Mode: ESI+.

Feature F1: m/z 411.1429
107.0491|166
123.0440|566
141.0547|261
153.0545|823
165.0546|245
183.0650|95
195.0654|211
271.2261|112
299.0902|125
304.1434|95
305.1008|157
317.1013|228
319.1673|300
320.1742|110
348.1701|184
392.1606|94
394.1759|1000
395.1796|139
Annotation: Likely formula C23H22O7 ([M+H]+, ion C23H23O7+). (p = 0.96). It comes off at 282 s.
Peaks:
m/z 317.1013 C17H17O6+ loss of C6H6O
m/z 305.1008 C16H17O6+
m/z 299.0902 C17H15O5+
m/z 195.0654 C10H11O4+
m/z 183.0650 C9H11O4+
m/z 165.0546 C9H9O3+
m/z 153.0545 C8H9O3+
m/z 141.0547 C7H9O3+
m/z 123.0440 C7H7O2+
m/z 107.0491 C7H7O+

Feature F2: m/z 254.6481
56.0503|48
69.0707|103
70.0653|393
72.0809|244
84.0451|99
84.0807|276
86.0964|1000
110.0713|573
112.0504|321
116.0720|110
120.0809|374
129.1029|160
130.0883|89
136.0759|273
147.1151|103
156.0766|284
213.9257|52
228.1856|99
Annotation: Not annotated. It comes off at 87 s.

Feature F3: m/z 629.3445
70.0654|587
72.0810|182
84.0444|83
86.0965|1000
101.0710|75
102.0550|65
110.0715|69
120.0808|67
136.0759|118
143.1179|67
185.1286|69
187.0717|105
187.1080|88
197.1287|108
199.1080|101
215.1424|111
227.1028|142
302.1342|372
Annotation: Fragments with one fitting formula: 120.0808 C8H10N+, 102.0550 C4H8NO2+, 101.0710 C4H9N2O+, 86.0965 C5H12N+, 84.0444 C4H6NO+, 72.0810 C4H10N+, 70.0654 C4H8N+. Often a marker: 86.0965 (leucine or isoleucine immonium), 70.0654 (proline immonium); isomers are possible. It comes off at 141 s.

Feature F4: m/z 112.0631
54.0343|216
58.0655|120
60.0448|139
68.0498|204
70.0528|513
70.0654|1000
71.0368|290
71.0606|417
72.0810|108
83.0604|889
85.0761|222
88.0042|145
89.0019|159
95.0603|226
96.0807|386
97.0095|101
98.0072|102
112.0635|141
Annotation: Neutral losses: C2H2O to 70.0528. Fragments with one fitting formula: 95.0603 C5H7N2+, 83.0604 C4H7N2+, 71.0606 C3H7N2+, 70.0654 C4H8N+, 68.0498 C4H6N+, 58.0655 C3H8N+, 54.0343 C3H4N+. Often a marker: 70.0654 (proline immonium); isomers are possible. It comes off at 381 s.

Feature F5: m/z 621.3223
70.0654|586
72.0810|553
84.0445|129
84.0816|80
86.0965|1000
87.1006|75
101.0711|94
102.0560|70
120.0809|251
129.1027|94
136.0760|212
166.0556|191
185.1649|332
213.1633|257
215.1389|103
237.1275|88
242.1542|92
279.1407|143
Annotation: Ion formula probably C29H45N6O9+. (p = 0.57). It comes off at 140 s.
Peaks:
m/z 279.1407 C8H19N6O5+
m/z 242.1542 C16H20NO+
m/z 237.1275 C17H17O+
m/z 215.1389 C10H19N2O3+
m/z 213.1633 C16H21+
m/z 185.1649 C10H21N2O+
m/z 136.0760 C8H10NO+
m/z 129.1027 C6H13N2O+
m/z 120.0809 C8H10N+
m/z 102.0560 C4H8NO2+
m/z 101.0711 C4H9N2O+
m/z 86.0965 C5H12N+
m/z 84.0816 C5H10N+
m/z 84.0445 C4H6NO+
m/z 72.0810 C4H10N+
m/z 70.0654 C4H8N+

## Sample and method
Species: Mus musculus
Instrument: Q-Exactive
Preparation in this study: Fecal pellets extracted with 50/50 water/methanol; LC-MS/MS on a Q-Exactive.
Latitude and longitude as deposited: 32.84 N, 117.26 W
Medium: high-fat diet
Treatment: intermittent hypoxia (IHH)
Setting: In chamber
Cage: 2
Material: feces
Time: collection 13
Extract: 50/50 water/methanol
Genotype: LDLR knockout
Dose: 8 weeks
Project: Mouse Fecal Metabolites
MassIVE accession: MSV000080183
